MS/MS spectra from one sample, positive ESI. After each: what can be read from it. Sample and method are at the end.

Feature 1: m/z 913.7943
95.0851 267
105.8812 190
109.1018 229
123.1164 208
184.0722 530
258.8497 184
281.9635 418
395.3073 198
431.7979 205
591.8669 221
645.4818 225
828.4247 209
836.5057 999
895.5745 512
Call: Low-mass fragments fit 123.1164 C9H15+, 109.1018 C8H13+, 95.0851 C7H11+. RT = 69.9 min

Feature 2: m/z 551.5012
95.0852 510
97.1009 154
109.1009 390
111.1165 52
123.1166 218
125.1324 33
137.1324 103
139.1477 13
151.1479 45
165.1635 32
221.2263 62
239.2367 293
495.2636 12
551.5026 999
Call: Composition C35H67O4+; not identified further. Class: Glycerolipids. RT = 70.1 min.
Fragment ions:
  95.0852: C7H11+
  97.1009: C7H13+
  109.1009: C8H13+
  111.1165: C8H15+
  123.1166: C9H15+
  125.1324: C9H17+
  137.1324: C10H17+
  151.1479: C11H19+
  165.1635: C12H21+
  221.2263: C16H29+
  239.2367: C16H31O+
  551.5026: C35H67O4+ precursor

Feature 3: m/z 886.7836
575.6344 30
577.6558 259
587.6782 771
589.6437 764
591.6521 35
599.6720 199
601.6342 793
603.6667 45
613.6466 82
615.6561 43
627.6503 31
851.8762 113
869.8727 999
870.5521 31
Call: Best ion formula, uncertain: C56H104NO6+. RT = 70.2 min

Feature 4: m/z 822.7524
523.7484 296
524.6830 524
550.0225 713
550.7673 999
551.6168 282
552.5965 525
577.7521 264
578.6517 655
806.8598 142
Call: Best ion formula, uncertain: C51H100NO6+. Some main peaks are unassigned, so the spectrum may be mixed. RT = 70.3 min

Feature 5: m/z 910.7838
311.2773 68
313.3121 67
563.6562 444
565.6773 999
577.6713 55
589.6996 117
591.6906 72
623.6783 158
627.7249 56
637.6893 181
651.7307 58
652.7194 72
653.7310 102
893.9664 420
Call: Best ion formula, uncertain: C58H104NO6+. RT = 70.4 min

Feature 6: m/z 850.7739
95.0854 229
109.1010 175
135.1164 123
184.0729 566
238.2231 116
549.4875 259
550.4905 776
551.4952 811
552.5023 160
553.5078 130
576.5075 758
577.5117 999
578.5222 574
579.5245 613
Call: Low-mass fragments fit 135.1164 C10H15+, 109.1010 C8H13+, 95.0854 C7H11+. RT = 70.4 min

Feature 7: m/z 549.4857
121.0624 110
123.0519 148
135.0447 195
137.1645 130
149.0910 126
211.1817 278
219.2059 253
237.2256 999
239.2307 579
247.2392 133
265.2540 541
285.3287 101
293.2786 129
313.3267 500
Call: Best ion formula, uncertain: C35H65O4+. Some main peaks are unassigned, so the spectrum may be mixed. RT = 70.4 min

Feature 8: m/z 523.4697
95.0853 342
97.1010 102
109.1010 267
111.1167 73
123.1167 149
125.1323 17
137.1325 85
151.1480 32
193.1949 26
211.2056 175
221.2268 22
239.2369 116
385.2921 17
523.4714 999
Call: Best ion formula, uncertain: C33H63O4+. RT = 70.4 min.
Fragment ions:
  95.0853: C7H11+
  97.1010: C7H13+
  109.1010: C8H13+
  111.1167: C8H15+
  123.1167: C9H15+
  125.1323: C9H17+
  137.1325: C10H17+
  151.1480: C11H19+
  193.1949: C14H25+
  211.2056: C14H27O+
  221.2268: C16H29+
  239.2369: C16H31O+
  523.4714: C33H63O4+ precursor

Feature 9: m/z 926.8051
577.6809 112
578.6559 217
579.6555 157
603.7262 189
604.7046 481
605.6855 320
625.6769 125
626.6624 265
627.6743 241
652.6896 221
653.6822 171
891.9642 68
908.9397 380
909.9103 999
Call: Best ion formula, uncertain: C59H106NO6+. What was isolated is the M+2 isotope of that ion. RT = 70.5 min

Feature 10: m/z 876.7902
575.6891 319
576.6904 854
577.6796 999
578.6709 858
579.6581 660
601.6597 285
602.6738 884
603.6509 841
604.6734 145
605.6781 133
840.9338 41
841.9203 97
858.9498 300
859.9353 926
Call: Best ion formula, uncertain: C55H104NO6+. What was isolated is the M+2 isotope of that ion. RT = 70.5 min

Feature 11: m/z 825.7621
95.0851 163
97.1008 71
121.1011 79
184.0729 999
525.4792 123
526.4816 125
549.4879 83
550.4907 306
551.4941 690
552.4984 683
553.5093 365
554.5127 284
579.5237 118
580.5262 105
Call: Low-mass fragments fit 121.1011 C9H13+, 97.1008 C7H13+, 95.0851 C7H11+. RT = 70.5 min

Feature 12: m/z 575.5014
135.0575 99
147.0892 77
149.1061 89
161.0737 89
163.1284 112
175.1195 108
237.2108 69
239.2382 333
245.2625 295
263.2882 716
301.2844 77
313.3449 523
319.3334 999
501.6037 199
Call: Best ion formula, uncertain: C37H67O4+. RT = 70.6 min

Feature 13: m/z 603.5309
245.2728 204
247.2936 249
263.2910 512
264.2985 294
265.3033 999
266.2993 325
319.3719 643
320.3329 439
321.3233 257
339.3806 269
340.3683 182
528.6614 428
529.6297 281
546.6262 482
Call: Composition C39H71O4+; not identified further. A better scan would help confirm this. Some main peaks are unassigned, so the spectrum may be mixed. RT = 70.6 min

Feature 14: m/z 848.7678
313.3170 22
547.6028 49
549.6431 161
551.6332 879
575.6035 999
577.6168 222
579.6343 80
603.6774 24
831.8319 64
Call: Composition C53H102NO6+; not identified further. A better scan would help confirm this. RT = 70.8 min

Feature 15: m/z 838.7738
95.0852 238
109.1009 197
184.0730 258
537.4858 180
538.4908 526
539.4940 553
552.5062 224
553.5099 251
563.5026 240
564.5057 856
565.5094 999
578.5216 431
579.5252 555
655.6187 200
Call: Best ion formula, uncertain: C52H102NO6+. What was isolated is the M+2 isotope of that ion. RT = 70.9 min

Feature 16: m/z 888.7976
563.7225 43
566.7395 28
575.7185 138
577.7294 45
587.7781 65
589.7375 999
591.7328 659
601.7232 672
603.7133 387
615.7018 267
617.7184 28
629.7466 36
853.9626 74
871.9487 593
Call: Best ion formula, uncertain: C56H106NO6+. RT = 70.9 min

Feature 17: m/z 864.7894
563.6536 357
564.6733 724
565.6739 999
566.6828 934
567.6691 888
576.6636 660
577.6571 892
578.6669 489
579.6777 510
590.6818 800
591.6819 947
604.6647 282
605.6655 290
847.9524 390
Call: Best ion formula, uncertain: C54H104NO6+. What was isolated is the M+2 isotope of that ion. RT = 70.9 min

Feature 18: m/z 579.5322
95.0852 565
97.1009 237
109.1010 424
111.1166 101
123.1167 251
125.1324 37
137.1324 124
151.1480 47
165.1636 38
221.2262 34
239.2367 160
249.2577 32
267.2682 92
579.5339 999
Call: Best ion formula, uncertain: C37H71O4+. RT = 70.9 min.
Fragment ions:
  95.0852: C7H11+
  97.1009: C7H13+
  109.1010: C8H13+
  111.1166: C8H15+
  123.1167: C9H15+
  125.1324: C9H17+
  137.1324: C10H17+
  151.1480: C11H19+
  165.1636: C12H21+
  221.2262: C16H29+
  239.2367: C16H31O+
  249.2577: C18H33+
  267.2682: C18H35O+
  579.5339: C37H71O4+ precursor

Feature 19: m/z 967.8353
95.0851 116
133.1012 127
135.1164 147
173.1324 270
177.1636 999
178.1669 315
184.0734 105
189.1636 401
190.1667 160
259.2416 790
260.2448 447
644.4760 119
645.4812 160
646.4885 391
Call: Low-mass fragments fit 173.1324 C13H17+, 135.1164 C10H15+, 133.1012 C10H13+, 95.0851 C7H11+. RT = 71.0 min

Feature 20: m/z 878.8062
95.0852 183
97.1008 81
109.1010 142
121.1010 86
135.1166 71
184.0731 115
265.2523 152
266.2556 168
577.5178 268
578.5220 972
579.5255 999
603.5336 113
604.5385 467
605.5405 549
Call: Low-mass fragments fit 135.1166 C10H15+, 121.1010 C9H13+, 109.1010 C8H13+, 97.1008 C7H13+, 95.0852 C7H11+. RT = 71.1 min

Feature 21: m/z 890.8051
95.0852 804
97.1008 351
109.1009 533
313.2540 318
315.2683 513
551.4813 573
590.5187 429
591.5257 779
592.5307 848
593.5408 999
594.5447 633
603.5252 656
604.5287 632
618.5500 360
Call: Best ion formula, uncertain: C56H106NO6+. What was isolated is the M+2 isotope of that ion. RT = 71.1 min

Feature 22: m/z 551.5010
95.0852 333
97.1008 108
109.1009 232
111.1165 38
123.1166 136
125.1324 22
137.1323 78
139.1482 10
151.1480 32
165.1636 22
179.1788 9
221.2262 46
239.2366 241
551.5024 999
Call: Composition C35H67O4+; not identified further. Class: Glycerolipids. RT = 71.2 min.
Fragment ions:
  95.0852: C7H11+
  97.1008: C7H13+
  109.1009: C8H13+
  111.1165: C8H15+
  123.1166: C9H15+
  125.1324: C9H17+
  137.1323: C10H17+
  151.1480: C11H19+
  165.1636: C12H21+
  221.2262: C16H29+
  239.2366: C16H31O+
  551.5024: C35H67O4+ precursor

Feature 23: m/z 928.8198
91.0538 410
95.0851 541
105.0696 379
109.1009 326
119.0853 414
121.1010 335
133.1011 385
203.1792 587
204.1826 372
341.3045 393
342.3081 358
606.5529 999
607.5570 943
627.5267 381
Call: Composition C59H108NO6+; not identified further. Class: Glycerolipids. What was isolated is the M+2 isotope of that ion. RT = 71.2 min

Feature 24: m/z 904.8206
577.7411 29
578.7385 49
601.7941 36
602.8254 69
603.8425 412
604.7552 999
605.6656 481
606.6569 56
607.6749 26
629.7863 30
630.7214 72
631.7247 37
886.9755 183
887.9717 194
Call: Best ion formula, uncertain: C57H108NO6+. What was isolated is the M+2 isotope of that ion. RT = 71.2 min

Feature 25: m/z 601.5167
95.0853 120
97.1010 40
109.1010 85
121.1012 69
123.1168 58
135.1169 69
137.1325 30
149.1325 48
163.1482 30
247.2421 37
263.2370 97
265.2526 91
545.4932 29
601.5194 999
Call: Likely formula C39H70O5 ([M+H-H2O]+, ion C39H69O4+). RT = 71.3 min.
Fragment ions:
  95.0853: C7H11+
  97.1010: C7H13+
  109.1010: C8H13+
  121.1012: C9H13+
  123.1168: C9H15+
  135.1169: C10H15+
  137.1325: C10H17+
  149.1325: C11H17+
  163.1482: C12H19+
  247.2421: C18H31+
  263.2370: C18H31O+
  265.2526: C18H33O+
  545.4932: C36H65O3+ loss of C3H4O
  601.5194: C39H69O4+ precursor

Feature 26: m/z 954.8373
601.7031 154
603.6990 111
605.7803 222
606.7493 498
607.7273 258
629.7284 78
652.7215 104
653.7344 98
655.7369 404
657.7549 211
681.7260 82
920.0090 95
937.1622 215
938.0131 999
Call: Best ion formula, uncertain: C61H110NO6+. What was isolated is the M+2 isotope of that ion. RT = 71.4 min

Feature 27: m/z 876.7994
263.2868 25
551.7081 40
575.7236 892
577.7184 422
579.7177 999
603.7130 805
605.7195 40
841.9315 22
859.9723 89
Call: Best ion formula, uncertain: C55H106NO6+. RT = 71.5 min

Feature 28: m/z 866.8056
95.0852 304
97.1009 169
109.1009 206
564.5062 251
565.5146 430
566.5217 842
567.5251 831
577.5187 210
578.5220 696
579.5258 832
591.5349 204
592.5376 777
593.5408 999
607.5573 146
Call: Best ion formula, uncertain: C54H106NO6+. What was isolated is the M+2 isotope of that ion. RT = 71.6 min

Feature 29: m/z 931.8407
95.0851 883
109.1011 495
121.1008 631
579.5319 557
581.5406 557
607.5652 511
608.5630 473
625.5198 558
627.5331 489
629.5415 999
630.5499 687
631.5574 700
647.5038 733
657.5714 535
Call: Best ion formula, uncertain: C58H111N2O6+. Another ion of the same compound would help confirm this. RT = 71.6 min.
Fragment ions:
  95.0851: C7H11+
  109.1011: C8H13+
  121.1008: C9H13+
  579.5319: C37H71O4+
  607.5652: C39H75O4+
  608.5630: C38H74NO4+
  627.5331: C36H71N2O6+
  629.5415: C36H73N2O6+
  631.5574: C36H75N2O6+
  657.5714: C42H75NO4+•

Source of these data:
Organism or sample type: Papio anubis
Instrument: LTQ Orbitrap Velos (Thermo Scientific)
Study design: Study of how moderate maternal nutrient restriction causing intrauterine growth restriction affects fetal baboon cardiac tissue. Lipidomics of fetal heart tissue was done, with fetuses from control-fed or 70% diet-restricted mothers.
Sample: material: fetal cardiac tissue
Project: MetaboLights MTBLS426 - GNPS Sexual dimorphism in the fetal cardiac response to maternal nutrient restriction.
Keywords: Papio anubis
MassIVE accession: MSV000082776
